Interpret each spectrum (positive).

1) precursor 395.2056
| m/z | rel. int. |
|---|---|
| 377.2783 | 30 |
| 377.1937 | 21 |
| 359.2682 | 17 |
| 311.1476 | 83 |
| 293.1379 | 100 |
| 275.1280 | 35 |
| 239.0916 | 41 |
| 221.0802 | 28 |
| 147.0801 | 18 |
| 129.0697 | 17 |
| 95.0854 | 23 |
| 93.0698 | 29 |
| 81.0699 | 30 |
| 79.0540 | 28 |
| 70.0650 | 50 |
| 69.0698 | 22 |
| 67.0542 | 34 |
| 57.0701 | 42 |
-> By mass alone: 93.0698 C7H9+, 81.0699 C6H9+, 70.0650 C4H8N+, 67.0542 C5H7+, 57.0701 C4H9+. Possible markers: 70.0650 (proline immonium). RT 5.3 min.

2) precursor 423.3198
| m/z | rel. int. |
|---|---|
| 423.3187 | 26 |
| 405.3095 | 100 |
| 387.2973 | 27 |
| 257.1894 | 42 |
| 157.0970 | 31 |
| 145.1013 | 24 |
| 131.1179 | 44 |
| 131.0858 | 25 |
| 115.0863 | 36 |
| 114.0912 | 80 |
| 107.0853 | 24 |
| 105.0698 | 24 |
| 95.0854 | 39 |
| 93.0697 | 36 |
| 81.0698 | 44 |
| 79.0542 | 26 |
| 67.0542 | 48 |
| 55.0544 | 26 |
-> Ion C24H43N2O4+, likely [M+H]+ of C24H42N2O4; structure open. A better scan would help confirm this. RT 5.8 min.

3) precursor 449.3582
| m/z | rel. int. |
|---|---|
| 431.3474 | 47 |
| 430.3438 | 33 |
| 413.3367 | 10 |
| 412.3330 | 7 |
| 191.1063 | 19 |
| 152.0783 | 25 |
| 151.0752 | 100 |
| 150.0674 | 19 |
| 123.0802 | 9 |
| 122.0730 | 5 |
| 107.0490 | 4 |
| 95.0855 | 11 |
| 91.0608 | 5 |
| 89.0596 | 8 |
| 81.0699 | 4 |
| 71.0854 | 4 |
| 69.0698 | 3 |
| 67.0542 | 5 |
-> Losses from the precursor: H2O to 431.3474. By mass alone: 123.0802 C8H11O+, 95.0855 C7H11+, 89.0596 C4H9O2+, 67.0542 C5H7+. RT 8.1 min.

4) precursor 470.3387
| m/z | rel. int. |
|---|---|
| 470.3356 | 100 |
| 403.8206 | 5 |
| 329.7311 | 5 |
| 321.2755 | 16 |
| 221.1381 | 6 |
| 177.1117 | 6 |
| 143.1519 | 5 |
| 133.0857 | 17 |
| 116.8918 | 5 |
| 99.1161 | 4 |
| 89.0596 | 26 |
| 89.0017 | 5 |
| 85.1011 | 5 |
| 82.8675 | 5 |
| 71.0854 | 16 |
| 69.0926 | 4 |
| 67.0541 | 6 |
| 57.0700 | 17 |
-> By mass alone: 133.0857 C6H13O3+, 89.0596 C4H9O2+, 71.0854 C5H11+, 67.0541 C5H7+, 57.0700 C4H9+. Possible markers: 133.0857 (polyethylene glycol unit), 89.0596 (polyethylene glycol unit). RT 8.1 min.

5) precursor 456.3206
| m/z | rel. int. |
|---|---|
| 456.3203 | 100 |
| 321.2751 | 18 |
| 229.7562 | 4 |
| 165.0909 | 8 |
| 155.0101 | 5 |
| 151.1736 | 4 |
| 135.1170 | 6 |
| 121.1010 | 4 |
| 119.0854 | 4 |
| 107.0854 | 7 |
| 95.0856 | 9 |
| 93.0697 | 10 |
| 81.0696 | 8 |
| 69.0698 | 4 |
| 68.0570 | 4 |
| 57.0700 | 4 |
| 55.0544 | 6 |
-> Best ion formula, uncertain: C23H48NNaO4P+. Another ion of the same compound would help confirm this. RT 7.8 min.

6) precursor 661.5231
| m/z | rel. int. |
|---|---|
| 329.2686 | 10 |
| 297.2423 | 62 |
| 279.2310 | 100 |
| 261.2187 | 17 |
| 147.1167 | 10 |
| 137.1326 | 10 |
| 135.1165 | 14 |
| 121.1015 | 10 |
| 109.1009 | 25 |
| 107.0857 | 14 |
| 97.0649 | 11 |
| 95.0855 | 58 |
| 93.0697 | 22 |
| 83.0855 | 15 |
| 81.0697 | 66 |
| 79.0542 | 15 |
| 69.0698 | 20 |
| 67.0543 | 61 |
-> Formula candidates: C37H73O9+ (score 0.87, explains 93%). Top candidate: [M+H]+ of C37H72O9. By mass alone: 109.1009 C8H13+, 95.0855 C7H11+, 93.0697 C7H9+, 81.0697 C6H9+, 67.0543 C5H7+. RT 7.7 min.

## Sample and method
Source: Mus musculus
Instrument: Q Exactive
Study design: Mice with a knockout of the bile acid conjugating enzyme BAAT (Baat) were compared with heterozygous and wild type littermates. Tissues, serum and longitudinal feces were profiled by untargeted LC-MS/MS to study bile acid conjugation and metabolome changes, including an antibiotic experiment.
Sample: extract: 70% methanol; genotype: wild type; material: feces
Study: BAAT knockout mouse metabolome
Keywords: Mouse, bile acid, BAAT
Repository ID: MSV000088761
